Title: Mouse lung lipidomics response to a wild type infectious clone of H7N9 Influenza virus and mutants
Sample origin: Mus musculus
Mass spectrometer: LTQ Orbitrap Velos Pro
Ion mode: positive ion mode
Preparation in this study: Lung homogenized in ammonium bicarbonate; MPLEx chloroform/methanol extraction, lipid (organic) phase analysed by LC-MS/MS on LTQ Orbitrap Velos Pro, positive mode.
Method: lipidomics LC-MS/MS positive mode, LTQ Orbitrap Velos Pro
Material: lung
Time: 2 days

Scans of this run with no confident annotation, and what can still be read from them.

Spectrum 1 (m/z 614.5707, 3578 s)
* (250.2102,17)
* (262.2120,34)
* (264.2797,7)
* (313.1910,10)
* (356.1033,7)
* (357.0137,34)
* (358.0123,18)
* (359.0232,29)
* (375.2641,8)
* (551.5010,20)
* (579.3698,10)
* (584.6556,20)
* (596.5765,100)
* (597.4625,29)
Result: Ion formula probably C37H76NO5+. Much of the strong signal is not assigned to this ion.

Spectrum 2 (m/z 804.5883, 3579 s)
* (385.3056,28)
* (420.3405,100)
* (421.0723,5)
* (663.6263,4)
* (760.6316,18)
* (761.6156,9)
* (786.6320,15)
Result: Ion formula C47H83NO7P+; adduct and structure open. Likely class: Glycerophospholipids. This scan alone may not settle the call. Confidence 0.98.

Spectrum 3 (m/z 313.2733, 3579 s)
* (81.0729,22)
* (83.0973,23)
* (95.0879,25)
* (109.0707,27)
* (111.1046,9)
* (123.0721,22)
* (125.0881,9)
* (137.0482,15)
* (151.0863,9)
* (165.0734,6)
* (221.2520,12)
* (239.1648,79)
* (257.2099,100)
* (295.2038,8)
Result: Ion formula probably C19H37O3+. Much of the strong signal is not assigned to this ion.

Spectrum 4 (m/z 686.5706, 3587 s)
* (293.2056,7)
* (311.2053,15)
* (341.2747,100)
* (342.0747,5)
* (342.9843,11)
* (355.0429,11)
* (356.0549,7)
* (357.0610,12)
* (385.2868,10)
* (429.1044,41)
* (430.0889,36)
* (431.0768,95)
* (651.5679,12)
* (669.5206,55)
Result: Ion formula probably C43H76NO5+. This scan alone may not settle the call. Much of the strong signal is not assigned to this ion.

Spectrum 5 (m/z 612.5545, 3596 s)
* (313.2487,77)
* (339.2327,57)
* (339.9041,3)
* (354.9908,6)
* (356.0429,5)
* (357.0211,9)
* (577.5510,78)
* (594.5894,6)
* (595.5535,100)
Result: Ion formula probably C37H74NO5+. This scan alone may not settle the call. Much of the strong signal is not assigned to this ion.

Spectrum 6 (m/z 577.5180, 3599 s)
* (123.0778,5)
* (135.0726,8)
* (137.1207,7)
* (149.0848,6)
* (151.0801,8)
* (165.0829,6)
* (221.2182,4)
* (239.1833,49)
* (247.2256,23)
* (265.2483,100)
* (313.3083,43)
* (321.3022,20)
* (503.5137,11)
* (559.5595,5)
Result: Ion formula probably C37H69O4+.

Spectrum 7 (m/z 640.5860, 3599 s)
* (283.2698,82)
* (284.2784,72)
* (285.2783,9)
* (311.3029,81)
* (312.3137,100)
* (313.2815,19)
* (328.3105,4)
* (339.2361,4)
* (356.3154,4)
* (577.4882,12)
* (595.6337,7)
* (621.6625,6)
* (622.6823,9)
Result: Ion formula probably C39H78NO5+. Much of the strong signal is not assigned to this ion.

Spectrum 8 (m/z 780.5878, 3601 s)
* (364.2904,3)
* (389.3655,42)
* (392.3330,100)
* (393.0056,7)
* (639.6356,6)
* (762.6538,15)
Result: Ion formula probably C45H83NO7P+.

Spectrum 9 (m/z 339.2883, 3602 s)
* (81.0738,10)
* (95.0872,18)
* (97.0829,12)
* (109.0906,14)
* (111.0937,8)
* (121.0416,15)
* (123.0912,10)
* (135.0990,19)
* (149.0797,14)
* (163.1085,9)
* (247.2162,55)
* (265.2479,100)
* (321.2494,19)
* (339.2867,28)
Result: Ion formula C21H39O3+; adduct and structure open. This scan alone may not settle the call. Much of the strong signal is not assigned to this ion.

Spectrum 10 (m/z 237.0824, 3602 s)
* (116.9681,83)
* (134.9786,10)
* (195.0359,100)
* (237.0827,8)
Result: Likely calcium adduct ion: CaC8H21O3S+. Confidence 0.93.

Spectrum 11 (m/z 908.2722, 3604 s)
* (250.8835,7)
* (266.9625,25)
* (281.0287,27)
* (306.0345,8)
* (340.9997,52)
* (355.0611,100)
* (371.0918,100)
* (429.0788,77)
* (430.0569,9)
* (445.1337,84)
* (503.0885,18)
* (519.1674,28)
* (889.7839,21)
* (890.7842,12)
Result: Reads as siloxane background ion. This scan alone may not settle the call. Confidence 0.93.

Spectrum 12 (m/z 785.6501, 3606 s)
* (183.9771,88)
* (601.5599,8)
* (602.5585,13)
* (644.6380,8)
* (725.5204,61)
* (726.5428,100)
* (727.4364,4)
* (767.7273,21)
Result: Ion formula probably C45H90N2O6P+. Much of the strong signal is not assigned to this ion.

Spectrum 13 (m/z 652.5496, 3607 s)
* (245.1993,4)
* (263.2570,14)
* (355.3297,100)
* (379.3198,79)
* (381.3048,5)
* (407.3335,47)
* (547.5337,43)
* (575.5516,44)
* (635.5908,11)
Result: Ion formula C39H74NO6+; adduct and structure open. This scan alone may not settle the call.

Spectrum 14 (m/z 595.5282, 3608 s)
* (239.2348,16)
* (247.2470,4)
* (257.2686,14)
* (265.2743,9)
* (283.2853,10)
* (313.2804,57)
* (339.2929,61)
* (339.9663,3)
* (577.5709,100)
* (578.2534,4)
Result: Ion formula probably C37H71O5+. Much of the strong signal is not assigned to this ion.

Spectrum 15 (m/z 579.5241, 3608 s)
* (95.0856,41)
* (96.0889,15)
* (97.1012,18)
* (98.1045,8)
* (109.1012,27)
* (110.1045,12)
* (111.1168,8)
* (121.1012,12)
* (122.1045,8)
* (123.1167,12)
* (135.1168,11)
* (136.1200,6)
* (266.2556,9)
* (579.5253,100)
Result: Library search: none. No confident formula. Low-mass fragments fit 135.1168 C10H15+, 123.1167 C9H15+, 121.1012 C9H13+, 111.1168 C8H15+, 109.1012 C8H13+, 97.1012 C7H13+, 95.0856 C7H11+.

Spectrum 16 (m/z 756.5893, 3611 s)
* (367.3466,27)
* (390.2999,100) = C24H40NO3+
* (391.0157,5)
* (418.3680,5) = C27H48NO2+
* (573.5521,6)
* (615.6446,14)
* (697.5154,46) = C40H74O7P+
* (738.6426,15)
Result: Ion formula C43H83NO7P+; adduct and structure open. Likely class: Glycerophospholipids. This scan alone may not settle the call. Confidence 0.97.

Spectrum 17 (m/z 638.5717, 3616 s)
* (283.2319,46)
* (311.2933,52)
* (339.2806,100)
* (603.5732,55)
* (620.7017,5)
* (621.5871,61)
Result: Ion formula probably C39H76NO5+. Much of the strong signal is not assigned to this ion.

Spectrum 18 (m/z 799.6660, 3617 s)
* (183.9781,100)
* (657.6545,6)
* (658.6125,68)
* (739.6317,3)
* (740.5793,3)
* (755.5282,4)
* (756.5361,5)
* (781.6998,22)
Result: Ion formula probably C46H92N2O6P+. This scan alone may not settle the call.

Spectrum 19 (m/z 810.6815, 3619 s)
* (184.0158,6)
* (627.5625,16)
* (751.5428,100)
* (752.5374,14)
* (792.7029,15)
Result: Ion formula probably C48H92NO8+. This scan alone may not settle the call. Much of the strong signal is not assigned to this ion.

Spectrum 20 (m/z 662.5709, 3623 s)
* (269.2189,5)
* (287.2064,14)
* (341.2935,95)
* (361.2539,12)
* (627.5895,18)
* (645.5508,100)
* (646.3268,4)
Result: Ion formula C41H76NO5+; adduct and structure open. This scan alone may not settle the call.

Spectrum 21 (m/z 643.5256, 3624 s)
* (95.0855,7) = C7H11+
* (97.1013,4) = C7H13+
* (109.1012,4) = C8H13+
* (121.1014,4) = C9H13+
* (135.1169,6) = C10H15+
* (149.1315,2) = C11H17+
* (265.2524,4) = C18H33O+
* (305.2464,2)
* (339.2890,59) = C21H39O3+
* (361.2702,12) = C21H38NaO3+
* (643.5261,100) = C39H72NaO5+ precursor
Result: Ion formula probably C39H72NaO5+.

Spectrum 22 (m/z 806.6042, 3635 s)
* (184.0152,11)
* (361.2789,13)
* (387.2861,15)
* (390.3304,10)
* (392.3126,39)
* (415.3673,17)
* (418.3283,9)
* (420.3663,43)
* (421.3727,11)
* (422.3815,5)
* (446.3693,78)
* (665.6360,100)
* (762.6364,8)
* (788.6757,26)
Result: Ion formula probably C47H85NO7P+.

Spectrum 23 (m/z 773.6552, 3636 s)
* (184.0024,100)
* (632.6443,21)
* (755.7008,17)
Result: Ion formula probably C44H90N2O6P+. This scan alone may not settle the call.

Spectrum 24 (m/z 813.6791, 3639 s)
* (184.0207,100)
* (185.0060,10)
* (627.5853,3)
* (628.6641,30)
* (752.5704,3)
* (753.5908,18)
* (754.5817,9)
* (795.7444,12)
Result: Ion formula probably C47H94N2O6P+. This scan alone may not settle the call. Much of the strong signal is not assigned to this ion.

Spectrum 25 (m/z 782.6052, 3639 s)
* (184.0003,5) = C3H7NO6P+
* (362.2602,3)
* (390.2991,11) = C24H40NO3+
* (392.2881,7)
* (393.3036,12) = C27H39NO+•
* (394.2914,5)
* (420.3227,10) = C22H47NO4P+
* (421.3289,16)
* (422.3013,9) = C21H45NO5P+
* (641.6107,100) = C43H79NO2+•
* (642.2122,3)
* (722.6073,7)
* (723.5283,24)
* (764.6411,9)
Result: Ion formula probably C45H85NO7P+. Confidence 0.60.

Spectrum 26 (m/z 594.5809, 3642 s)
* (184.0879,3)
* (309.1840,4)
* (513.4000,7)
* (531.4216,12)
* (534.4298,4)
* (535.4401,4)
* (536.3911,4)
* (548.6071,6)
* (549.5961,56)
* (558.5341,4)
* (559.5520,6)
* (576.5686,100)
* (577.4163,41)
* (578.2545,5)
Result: Ion formula probably C38H76NO3+.

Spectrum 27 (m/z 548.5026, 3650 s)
* (104.0683,5)
* (107.0492,100) = C7H7O+
* (121.0653,6) = C8H9O+
* (149.0594,40) = C9H9O2+
* (163.1118,12) = C11H15O+
* (199.2123,6)
* (234.7726,5)
* (261.3041,5)
* (303.0877,5)
* (392.8827,5)
* (416.6621,5)
* (460.9497,12)
* (483.5827,5)
* (542.7331,6)
Result: Likely Irganox 1076, CCCCCCCCCCCCCCCCCCOC(=O)CCc1cc(C(C)(C)C)c(O)c(C(C)(C)C)c1 or a close isomer (C35H62O3, [M+NH4]+). Likely class: Fatty Acyls. This scan alone may not settle the call. Confidence 0.78.
Possible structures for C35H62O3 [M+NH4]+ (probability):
- Irganox 1076, CCCCCCCCCCCCCCCCCCOC(=O)CCc1cc(C(C)(C)C)c(O)c(C(C)(C)C)c1: 78%
- none of these: 22%

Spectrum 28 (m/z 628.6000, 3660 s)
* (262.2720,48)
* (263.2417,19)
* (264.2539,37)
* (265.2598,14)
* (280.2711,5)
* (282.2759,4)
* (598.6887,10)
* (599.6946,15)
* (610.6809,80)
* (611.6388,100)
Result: Ion formula C42H78NO2+; adduct and structure open. This scan alone may not settle the call. Much of the strong signal is not assigned to this ion.

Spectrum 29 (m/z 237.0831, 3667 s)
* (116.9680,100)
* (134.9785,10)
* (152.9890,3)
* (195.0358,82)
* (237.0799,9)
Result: Likely calcium adduct ion: CaC8H21O3S+. Confidence 0.93.
